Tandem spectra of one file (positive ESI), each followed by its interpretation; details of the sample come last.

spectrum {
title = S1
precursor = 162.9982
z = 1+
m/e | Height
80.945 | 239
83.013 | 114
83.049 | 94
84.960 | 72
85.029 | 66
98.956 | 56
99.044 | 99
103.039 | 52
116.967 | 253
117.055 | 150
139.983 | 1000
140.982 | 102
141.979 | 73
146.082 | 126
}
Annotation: Likely inorganic or metal-containing ion. This scan alone may not settle the call. Eluted at 153 s.

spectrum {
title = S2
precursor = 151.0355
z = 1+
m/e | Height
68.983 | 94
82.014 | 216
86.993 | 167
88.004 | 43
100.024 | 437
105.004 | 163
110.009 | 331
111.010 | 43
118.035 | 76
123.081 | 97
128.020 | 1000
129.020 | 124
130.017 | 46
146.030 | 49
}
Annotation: Likely magnesium adduct ion: MgC5H7N2O2+. Eluted at 163 s.

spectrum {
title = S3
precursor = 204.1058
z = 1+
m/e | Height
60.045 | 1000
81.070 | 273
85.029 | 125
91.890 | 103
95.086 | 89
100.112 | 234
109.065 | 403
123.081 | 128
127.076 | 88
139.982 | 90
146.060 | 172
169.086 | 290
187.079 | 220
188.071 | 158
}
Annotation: Ion C9H18NO2S+, likely [M+H]+ of C9H17NO2S; structure open. Class: Carboxylic acids and derivatives. This scan alone may not settle the call. Eluted at 164 s.
Peak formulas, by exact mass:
- 60.045: C2H6NO+
- 81.070: C6H9+
- 85.029: C4H5O2+
- 95.086: C7H11+
- 100.112: C6H14N+
- 109.065: C7H9O+ loss of C2H9NOS
- 123.081: C8H11O+ loss of CH7NOS
- 127.076: C7H11O2+ loss of C2H7NS
- 187.079: C9H15O2S+ loss of NH3
Possible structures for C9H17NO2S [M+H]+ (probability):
- 0.23 2-pentyl-1,3-thiazolidine-4-carboxylic acid, CCCCCC1NC(C(=O)O)CS1
- 0.19 2-pentan-2-yl-1,3-thiazolidine-4-carboxylic acid, CCCC(C)C1NC(C(=O)O)CS1
- 0.58 not listed

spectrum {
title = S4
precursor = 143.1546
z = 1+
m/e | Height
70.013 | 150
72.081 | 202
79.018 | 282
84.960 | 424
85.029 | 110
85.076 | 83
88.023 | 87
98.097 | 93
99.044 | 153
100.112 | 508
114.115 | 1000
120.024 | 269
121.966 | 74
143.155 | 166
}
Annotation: Ion C8H19N2+, likely [M+H]+ of C8H18N2; structure open. Eluted at 165 s.
Peak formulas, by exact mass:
- 72.081: C4H10N+ loss of C4H9N
- 85.076: C4H9N2+ loss of C4H10
- 98.097: C6H12N+ loss of C2H7N
- 100.112: C6H14N+ loss of C2H5N
- 143.155: C8H19N2+ precursor

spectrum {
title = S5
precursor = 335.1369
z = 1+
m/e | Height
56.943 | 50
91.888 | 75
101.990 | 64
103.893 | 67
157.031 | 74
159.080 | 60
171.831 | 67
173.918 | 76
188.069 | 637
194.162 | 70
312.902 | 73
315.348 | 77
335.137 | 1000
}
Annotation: Ion formula C18H20N2NaO3+; adduct and structure open. This scan alone may not settle the call. Eluted at 166 s.

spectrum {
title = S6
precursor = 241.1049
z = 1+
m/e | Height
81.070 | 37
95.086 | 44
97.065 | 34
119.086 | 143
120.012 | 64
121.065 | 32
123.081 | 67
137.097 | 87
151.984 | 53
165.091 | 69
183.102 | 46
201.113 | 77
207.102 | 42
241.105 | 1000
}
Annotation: [M+Na]+ of C10H18O5; a weak lead is 4-hydroxydecanedioic acid, O=C(O)CCCCCC(O)CCC(=O)O or something close to it. Class: Hydroxy acids and derivatives. This ion alone may not settle the call. Eluted at 166 s.
Peak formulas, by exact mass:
- 81.070: C6H9+
- 95.086: C7H11+
- 97.065: C6H9O+
- 119.086: C9H11+
- 121.065: C8H9O+
- 123.081: C8H11O+
- 137.097: C9H13O+
- 165.091: C10H13O2+ loss of H5NaO3
- 183.102: C10H15O3+ loss of H3NaO2
- 201.113: C10H17O4+ loss of HNaO
- 241.105: C10H18NaO5+ precursor

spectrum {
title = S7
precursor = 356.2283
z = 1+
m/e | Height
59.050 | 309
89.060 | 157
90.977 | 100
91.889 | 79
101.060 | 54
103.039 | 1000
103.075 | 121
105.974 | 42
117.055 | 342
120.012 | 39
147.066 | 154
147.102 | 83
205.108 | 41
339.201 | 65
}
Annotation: [M+NH4]+ of C15H30O8; a weak lead is CCOC(=O)COCCOCCOCCOCCOCCOC or something close to it. Class: Carboxylic acids and derivatives. Eluted at 168 s.
Peak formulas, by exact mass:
- 59.050: C3H7O+
- 89.060: C4H9O2+
- 101.060: C5H9O2+
- 103.039: C4H7O3+
- 103.075: C5H11O2+
- 117.055: C5H9O3+
- 147.066: C6H11O4+
- 147.102: C7H15O3+
- 339.201: C15H31O8+ loss of NH3
Possible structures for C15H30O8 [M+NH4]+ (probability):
- 0.06 CCOCCOCCOCCOCCOCCOCC(=O)OC
- 0.06 CCOC(=O)COCCOCCOCCOCCOCCOC
- 0.88 not listed

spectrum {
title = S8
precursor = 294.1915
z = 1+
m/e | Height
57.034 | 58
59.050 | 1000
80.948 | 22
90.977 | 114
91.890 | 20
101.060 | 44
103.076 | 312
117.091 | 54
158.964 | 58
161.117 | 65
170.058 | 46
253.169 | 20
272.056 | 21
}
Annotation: Tentative composition C13H28NO6+. Eluted at 169 s.
Peak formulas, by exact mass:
- 57.034: C3H5O+
- 59.050: C3H7O+
- 101.060: C5H9O2+
- 103.076: C5H11O2+
- 117.091: C6H13O2+
- 161.117: C8H17O3+
Possible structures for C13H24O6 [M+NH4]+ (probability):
- 0.10 C#COCCOCCOCCOCCOCCOC
- 0.90 not listed

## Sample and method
Organism: Homo sapiens
Mass spectrometer: Q Exactive
Study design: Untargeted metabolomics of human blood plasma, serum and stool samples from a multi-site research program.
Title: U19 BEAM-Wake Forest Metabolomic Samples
Keywords: Serum, Plasma, Fecal
Accession: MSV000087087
